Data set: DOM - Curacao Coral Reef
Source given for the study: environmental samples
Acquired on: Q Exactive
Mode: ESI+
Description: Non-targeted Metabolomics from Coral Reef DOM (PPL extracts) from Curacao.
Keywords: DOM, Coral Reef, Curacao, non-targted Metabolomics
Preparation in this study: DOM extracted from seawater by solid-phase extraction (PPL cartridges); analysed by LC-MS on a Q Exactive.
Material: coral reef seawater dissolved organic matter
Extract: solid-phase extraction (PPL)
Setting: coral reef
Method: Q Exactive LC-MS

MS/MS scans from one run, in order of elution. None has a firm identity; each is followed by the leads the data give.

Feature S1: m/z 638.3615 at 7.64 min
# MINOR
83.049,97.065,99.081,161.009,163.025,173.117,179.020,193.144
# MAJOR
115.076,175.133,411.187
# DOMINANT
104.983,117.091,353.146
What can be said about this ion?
By mass alone: 173.117 C9H17O3+, 117.091 C6H13O2+, 115.076 C6H11O2+, 99.081 C6H11O+, 97.065 C6H9O+, 83.049 C5H7O+. Formula: undetermined. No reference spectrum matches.

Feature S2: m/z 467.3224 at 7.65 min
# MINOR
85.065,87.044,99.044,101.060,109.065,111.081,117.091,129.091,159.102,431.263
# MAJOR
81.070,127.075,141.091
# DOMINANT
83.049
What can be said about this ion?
Candidate ion formulas, none certain: C23H47O9+ 0.83. Top candidate: [M+H]+ of C23H46O9. If C23H47O9+: fragment formulas: 159.102 C8H15O3+, 141.091 C8H13O2+, 129.091 C7H13O2+, 127.075 C7H11O2+, 117.091 C6H13O2+, 111.081 C7H11O+, 109.065 C7H9O+, 101.060 C5H9O2+, 99.044 C5H7O2+, 87.044 C4H7O2+, 85.065 C5H9O+, 83.049 C5H7O+, 81.070 C6H9+. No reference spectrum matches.

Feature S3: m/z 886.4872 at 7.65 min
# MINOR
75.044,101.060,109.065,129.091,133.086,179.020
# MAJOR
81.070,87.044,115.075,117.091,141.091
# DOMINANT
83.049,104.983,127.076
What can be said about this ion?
By mass alone: 141.091 C8H13O2+, 133.086 C6H13O3+, 129.091 C7H13O2+, 127.076 C7H11O2+, 117.091 C6H13O2+, 115.075 C6H11O2+, 109.065 C7H9O+, 101.060 C5H9O2+, 87.044 C4H7O2+, 83.049 C5H7O+, 81.070 C6H9+, 75.044 C3H7O2+. Formula: undetermined. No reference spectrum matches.

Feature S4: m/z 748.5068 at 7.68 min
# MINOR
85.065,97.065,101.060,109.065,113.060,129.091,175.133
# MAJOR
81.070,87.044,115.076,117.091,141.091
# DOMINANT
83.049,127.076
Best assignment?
Candidate ion formulas, none certain: C35H74NO15+ 0.53; C48H66N3O4+ 0.10. Top candidate: [M+NH4]+ of C35H70O15. If C35H74NO15+: fragments: 175.133 C9H19O3+, 141.091 C8H13O2+, 129.091 C7H13O2+, 127.076 C7H11O2+, 117.091 C6H13O2+, 115.076 C6H11O2+, 113.060 C6H9O2+, 109.065 C7H9O+, 101.060 C5H9O2+, 97.065 C6H9O+, 87.044 C4H7O2+, 85.065 C5H9O+, 83.049 C5H7O+, 81.070 C6H9+. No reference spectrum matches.

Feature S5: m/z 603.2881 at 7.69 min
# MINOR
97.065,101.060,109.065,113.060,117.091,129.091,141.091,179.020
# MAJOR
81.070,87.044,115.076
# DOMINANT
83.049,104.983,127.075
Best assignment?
By mass alone: 141.091 C8H13O2+, 129.091 C7H13O2+, 127.075 C7H11O2+, 117.091 C6H13O2+, 115.076 C6H11O2+, 113.060 C6H9O2+, 109.065 C7H9O+, 101.060 C5H9O2+, 97.065 C6H9O+, 87.044 C4H7O2+, 83.049 C5H7O+, 81.070 C6H9+. Formula: undetermined. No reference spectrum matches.

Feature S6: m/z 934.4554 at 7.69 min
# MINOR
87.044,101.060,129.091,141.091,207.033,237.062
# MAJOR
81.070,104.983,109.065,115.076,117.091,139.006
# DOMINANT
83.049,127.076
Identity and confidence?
By mass alone: 141.091 C8H13O2+, 129.091 C7H13O2+, 127.076 C7H11O2+, 117.091 C6H13O2+, 115.076 C6H11O2+, 109.065 C7H9O+, 101.060 C5H9O2+, 87.044 C4H7O2+, 83.049 C5H7O+, 81.070 C6H9+. Formula: undetermined. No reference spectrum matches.

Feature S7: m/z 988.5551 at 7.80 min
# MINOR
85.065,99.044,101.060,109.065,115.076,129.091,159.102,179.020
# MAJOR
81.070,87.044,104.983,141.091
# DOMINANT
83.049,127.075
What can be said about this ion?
By mass alone: 159.102 C8H15O3+, 141.091 C8H13O2+, 129.091 C7H13O2+, 127.075 C7H11O2+, 115.076 C6H11O2+, 109.065 C7H9O+, 101.060 C5H9O2+, 99.044 C5H7O2+, 87.044 C4H7O2+, 85.065 C5H9O+, 83.049 C5H7O+, 81.070 C6H9+. Formula: undetermined. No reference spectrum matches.

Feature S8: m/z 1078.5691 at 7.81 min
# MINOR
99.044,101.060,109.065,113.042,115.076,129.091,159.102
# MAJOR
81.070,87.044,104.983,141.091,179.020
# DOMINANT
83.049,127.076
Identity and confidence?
By mass alone: 159.102 C8H15O3+, 141.091 C8H13O2+, 129.091 C7H13O2+, 127.076 C7H11O2+, 115.076 C6H11O2+, 109.065 C7H9O+, 101.060 C5H9O2+, 99.044 C5H7O2+, 87.044 C4H7O2+, 83.049 C5H7O+, 81.070 C6H9+. Formula: undetermined. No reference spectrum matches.

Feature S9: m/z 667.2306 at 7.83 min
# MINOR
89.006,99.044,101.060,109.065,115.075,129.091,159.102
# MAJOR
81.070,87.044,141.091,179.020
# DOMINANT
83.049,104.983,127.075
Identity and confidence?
By mass alone: 159.102 C8H15O3+, 141.091 C8H13O2+, 129.091 C7H13O2+, 127.075 C7H11O2+, 115.075 C6H11O2+, 109.065 C7H9O+, 101.060 C5H9O2+, 99.044 C5H7O2+, 87.044 C4H7O2+, 83.049 C5H7O+, 81.070 C6H9+. Formula: undetermined. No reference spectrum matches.

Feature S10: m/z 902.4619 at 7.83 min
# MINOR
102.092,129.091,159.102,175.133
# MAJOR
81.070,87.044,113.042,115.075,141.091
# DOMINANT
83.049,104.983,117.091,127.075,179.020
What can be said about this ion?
By mass alone: 159.102 C8H15O3+, 141.091 C8H13O2+, 129.091 C7H13O2+, 127.075 C7H11O2+, 117.091 C6H13O2+, 115.075 C6H11O2+, 102.092 C5H12NO+, 87.044 C4H7O2+, 83.049 C5H7O+, 81.070 C6H9+. Formula: undetermined. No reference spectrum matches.

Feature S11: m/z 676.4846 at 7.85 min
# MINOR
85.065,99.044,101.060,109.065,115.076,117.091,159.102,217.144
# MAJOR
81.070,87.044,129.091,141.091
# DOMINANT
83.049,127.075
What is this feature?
Ion C32H70NO13+, likely [M+NH4]+ of C32H66O13; structure open. Estimated probability 0.79.
Peak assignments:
  81.070 C6H9+
  83.049 C5H7O+
  85.065 C5H9O+
  87.044 C4H7O2+
  99.044 C5H7O2+
  101.060 C5H9O2+
  109.065 C7H9O+
  115.076 C6H11O2+
  117.091 C6H13O2+
  127.075 C7H11O2+
  129.091 C7H13O2+
  141.091 C8H13O2+
  159.102 C8H15O3+
  217.144 C11H21O4+

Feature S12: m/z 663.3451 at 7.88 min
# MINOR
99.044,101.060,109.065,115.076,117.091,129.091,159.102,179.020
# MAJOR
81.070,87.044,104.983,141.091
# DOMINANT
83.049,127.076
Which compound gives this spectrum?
By mass alone: 159.102 C8H15O3+, 141.091 C8H13O2+, 129.091 C7H13O2+, 127.076 C7H11O2+, 117.091 C6H13O2+, 115.076 C6H11O2+, 109.065 C7H9O+, 101.060 C5H9O2+, 99.044 C5H7O2+, 87.044 C4H7O2+, 83.049 C5H7O+, 81.070 C6H9+. Formula: undetermined. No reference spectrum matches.

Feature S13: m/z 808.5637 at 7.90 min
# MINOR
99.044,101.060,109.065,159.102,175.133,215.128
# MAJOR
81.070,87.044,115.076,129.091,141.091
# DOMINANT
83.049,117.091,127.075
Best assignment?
By mass alone: 159.102 C8H15O3+, 141.091 C8H13O2+, 129.091 C7H13O2+, 127.075 C7H11O2+, 117.091 C6H13O2+, 115.076 C6H11O2+, 109.065 C7H9O+, 101.060 C5H9O2+, 99.044 C5H7O2+, 87.044 C4H7O2+, 83.049 C5H7O+, 81.070 C6H9+. Formula: undetermined. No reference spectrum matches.

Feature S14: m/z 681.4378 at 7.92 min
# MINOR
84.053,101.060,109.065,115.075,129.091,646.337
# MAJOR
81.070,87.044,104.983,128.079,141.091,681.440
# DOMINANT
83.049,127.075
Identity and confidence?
Ion formula probably C32H66NaO13+. This ion alone may not settle the call. Estimated probability 0.55.
Peak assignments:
  81.070 C6H9+
  83.049 C5H7O+
  87.044 C4H7O2+
  101.060 C5H9O2+
  104.983 C2HO5+
  109.065 C7H9O+
  115.075 C6H11O2+
  127.075 C7H11O2+
  129.091 C7H13O2+
  141.091 C8H13O2+
  681.440 C32H66NaO13+ (precursor)

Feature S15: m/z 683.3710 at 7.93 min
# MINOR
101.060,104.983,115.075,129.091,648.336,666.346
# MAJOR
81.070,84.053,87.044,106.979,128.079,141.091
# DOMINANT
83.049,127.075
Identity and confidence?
By mass alone: 141.091 C8H13O2+, 129.091 C7H13O2+, 127.075 C7H11O2+, 115.075 C6H11O2+, 101.060 C5H9O2+, 87.044 C4H7O2+, 83.049 C5H7O+, 81.070 C6H9+. Candidate ion formulas, none certain: C29H55N4O14+ 0.28; C41H51N2O7+ 0.12. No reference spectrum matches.

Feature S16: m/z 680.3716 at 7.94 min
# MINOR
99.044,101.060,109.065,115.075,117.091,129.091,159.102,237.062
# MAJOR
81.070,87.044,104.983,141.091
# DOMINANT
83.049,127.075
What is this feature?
By mass alone: 159.102 C8H15O3+, 141.091 C8H13O2+, 129.091 C7H13O2+, 127.075 C7H11O2+, 117.091 C6H13O2+, 115.075 C6H11O2+, 109.065 C7H9O+, 101.060 C5H9O2+, 99.044 C5H7O2+, 87.044 C4H7O2+, 83.049 C5H7O+, 81.070 C6H9+. Formula: undetermined. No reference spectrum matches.

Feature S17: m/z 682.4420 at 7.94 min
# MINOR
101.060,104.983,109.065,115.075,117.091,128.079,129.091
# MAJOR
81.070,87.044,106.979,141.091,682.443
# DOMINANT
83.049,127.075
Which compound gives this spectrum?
By mass alone: 141.091 C8H13O2+, 129.091 C7H13O2+, 127.075 C7H11O2+, 117.091 C6H13O2+, 115.075 C6H11O2+, 109.065 C7H9O+, 101.060 C5H9O2+, 87.044 C4H7O2+, 83.049 C5H7O+, 81.070 C6H9+. Candidate ion formulas, none certain: C35H66NNaO8P+ 0.10. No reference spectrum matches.

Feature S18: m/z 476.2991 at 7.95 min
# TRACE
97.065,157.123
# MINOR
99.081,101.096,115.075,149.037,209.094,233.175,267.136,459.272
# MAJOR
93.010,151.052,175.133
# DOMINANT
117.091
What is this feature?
Ion formula probably C21H47ClNO8+. Estimated probability 0.66.
Peak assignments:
  93.010 C3H6ClO+
  99.081 C6H11O+
  101.096 C6H13O+
  115.075 C6H11O2+
  117.091 C6H13O2+
  149.037 C6H10ClO2+
  151.052 C6H12ClO2+
  175.133 C9H19O3+
  209.094 C9H18ClO3+
  233.175 C12H25O4+
  459.272 C21H44ClO8+

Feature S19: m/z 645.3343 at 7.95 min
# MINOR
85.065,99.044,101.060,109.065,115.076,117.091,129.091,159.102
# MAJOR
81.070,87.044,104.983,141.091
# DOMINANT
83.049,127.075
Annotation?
By mass alone: 159.102 C8H15O3+, 141.091 C8H13O2+, 129.091 C7H13O2+, 127.075 C7H11O2+, 117.091 C6H13O2+, 115.076 C6H11O2+, 109.065 C7H9O+, 101.060 C5H9O2+, 99.044 C5H7O2+, 87.044 C4H7O2+, 85.065 C5H9O+, 83.049 C5H7O+, 81.070 C6H9+. Formula: undetermined. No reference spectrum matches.

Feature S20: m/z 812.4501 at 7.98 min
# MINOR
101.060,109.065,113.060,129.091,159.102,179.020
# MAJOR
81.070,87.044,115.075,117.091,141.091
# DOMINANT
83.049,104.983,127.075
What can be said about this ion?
By mass alone: 159.102 C8H15O3+, 141.091 C8H13O2+, 129.091 C7H13O2+, 127.075 C7H11O2+, 117.091 C6H13O2+, 115.075 C6H11O2+, 113.060 C6H9O2+, 109.065 C7H9O+, 101.060 C5H9O2+, 87.044 C4H7O2+, 83.049 C5H7O+, 81.070 C6H9+. Formula: undetermined. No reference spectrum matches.

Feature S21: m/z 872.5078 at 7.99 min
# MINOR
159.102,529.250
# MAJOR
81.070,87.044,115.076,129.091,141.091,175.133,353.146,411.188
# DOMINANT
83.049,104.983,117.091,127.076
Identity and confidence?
By mass alone: 159.102 C8H15O3+, 141.091 C8H13O2+, 129.091 C7H13O2+, 127.076 C7H11O2+, 117.091 C6H13O2+, 115.076 C6H11O2+, 87.044 C4H7O2+, 83.049 C5H7O+, 81.070 C6H9+. Formula: undetermined. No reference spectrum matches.

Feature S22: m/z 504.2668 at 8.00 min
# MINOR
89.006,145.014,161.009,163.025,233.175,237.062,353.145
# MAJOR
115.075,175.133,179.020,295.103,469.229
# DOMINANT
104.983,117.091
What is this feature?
Ion formula probably C21H46NO8S2+. Estimated probability 0.89.
Peak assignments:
  89.006 C3H5OS+
  115.075 C6H11O2+
  117.091 C6H13O2+
  175.133 C9H19O3+
  233.175 C12H25O4+
  469.229 C21H41O7S2+

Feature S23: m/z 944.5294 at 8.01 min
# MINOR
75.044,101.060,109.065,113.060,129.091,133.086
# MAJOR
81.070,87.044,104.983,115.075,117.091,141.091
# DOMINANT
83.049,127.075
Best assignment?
By mass alone: 141.091 C8H13O2+, 133.086 C6H13O3+, 129.091 C7H13O2+, 127.075 C7H11O2+, 117.091 C6H13O2+, 115.075 C6H11O2+, 113.060 C6H9O2+, 109.065 C7H9O+, 101.060 C5H9O2+, 87.044 C4H7O2+, 83.049 C5H7O+, 81.070 C6H9+, 75.044 C3H7O2+. Formula: undetermined. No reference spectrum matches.

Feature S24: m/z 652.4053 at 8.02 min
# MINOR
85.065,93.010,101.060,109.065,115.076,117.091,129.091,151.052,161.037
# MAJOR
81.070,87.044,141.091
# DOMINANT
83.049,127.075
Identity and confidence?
By mass alone: 141.091 C8H13O2+, 129.091 C7H13O2+, 127.075 C7H11O2+, 117.091 C6H13O2+, 115.076 C6H11O2+, 109.065 C7H9O+, 101.060 C5H9O2+, 87.044 C4H7O2+, 85.065 C5H9O+, 83.049 C5H7O+, 81.070 C6H9+. Candidate ion formulas, none certain: C28H63NO13P+ 0.12. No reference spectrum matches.

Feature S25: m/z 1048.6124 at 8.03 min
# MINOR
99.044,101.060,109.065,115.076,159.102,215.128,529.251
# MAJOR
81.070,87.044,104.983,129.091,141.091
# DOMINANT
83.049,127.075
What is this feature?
By mass alone: 159.102 C8H15O3+, 141.091 C8H13O2+, 129.091 C7H13O2+, 127.075 C7H11O2+, 115.076 C6H11O2+, 109.065 C7H9O+, 101.060 C5H9O2+, 99.044 C5H7O2+, 87.044 C4H7O2+, 83.049 C5H7O+, 81.070 C6H9+. Formula: undetermined. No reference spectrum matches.

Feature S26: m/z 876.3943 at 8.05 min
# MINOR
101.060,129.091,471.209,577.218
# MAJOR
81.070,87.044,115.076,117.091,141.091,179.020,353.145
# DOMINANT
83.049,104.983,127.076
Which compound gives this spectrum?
By mass alone: 141.091 C8H13O2+, 129.091 C7H13O2+, 127.076 C7H11O2+, 117.091 C6H13O2+, 115.076 C6H11O2+, 101.060 C5H9O2+, 87.044 C4H7O2+, 83.049 C5H7O+, 81.070 C6H9+. Formula: undetermined. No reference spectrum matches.

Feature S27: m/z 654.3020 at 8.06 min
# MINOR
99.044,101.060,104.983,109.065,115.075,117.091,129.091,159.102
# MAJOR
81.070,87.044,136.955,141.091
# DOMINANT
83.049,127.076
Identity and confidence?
By mass alone: 159.102 C8H15O3+, 141.091 C8H13O2+, 129.091 C7H13O2+, 127.076 C7H11O2+, 117.091 C6H13O2+, 115.075 C6H11O2+, 109.065 C7H9O+, 101.060 C5H9O2+, 99.044 C5H7O2+, 87.044 C4H7O2+, 83.049 C5H7O+, 81.070 C6H9+. Formula: undetermined. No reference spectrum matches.

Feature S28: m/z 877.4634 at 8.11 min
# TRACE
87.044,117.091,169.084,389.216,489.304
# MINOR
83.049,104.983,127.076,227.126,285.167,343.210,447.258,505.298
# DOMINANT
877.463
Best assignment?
By mass alone: 127.076 C7H11O2+, 117.091 C6H13O2+, 87.044 C4H7O2+, 83.049 C5H7O+. Formula: undetermined. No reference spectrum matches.

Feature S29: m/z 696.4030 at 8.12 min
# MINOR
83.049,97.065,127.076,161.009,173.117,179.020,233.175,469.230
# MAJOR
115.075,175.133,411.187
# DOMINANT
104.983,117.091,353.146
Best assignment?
By mass alone: 173.117 C9H17O3+, 127.076 C7H11O2+, 117.091 C6H13O2+, 115.075 C6H11O2+, 97.065 C6H9O+, 83.049 C5H7O+. Formula: undetermined. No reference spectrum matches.
